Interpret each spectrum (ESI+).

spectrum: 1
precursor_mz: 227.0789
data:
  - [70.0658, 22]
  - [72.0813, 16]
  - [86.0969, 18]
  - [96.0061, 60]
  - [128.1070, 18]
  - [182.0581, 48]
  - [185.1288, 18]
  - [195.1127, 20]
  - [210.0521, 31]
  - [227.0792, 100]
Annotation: C11H12N2NaO2+; most likely C11H12N2O2 as [M+Na]+. No structure assigned. RT = 4.8 min

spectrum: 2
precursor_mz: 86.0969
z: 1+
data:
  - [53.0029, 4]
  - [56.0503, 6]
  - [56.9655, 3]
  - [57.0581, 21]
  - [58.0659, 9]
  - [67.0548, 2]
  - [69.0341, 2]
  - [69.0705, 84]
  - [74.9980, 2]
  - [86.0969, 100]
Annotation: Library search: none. No formula scored well. Precursor loses NH3 to 69.0705, C2H4 to 58.0659. Fragments with one fitting formula: 69.0705 C5H9+. RT = 4.8 min

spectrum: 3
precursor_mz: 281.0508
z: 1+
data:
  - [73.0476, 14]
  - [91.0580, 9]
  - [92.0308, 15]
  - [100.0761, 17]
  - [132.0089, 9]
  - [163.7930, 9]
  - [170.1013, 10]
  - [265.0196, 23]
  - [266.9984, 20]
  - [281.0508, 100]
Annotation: Likely siloxane background ion. A better scan would help confirm this. RT = 4.8 min

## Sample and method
Sample origin: Caenorhabditis elegans
Acquired on: Q Exactive HF
Method: MS2 acquisition: top5
Genotype: wild type (N2)
Material: worm body (endo-metabolome)
Dataset: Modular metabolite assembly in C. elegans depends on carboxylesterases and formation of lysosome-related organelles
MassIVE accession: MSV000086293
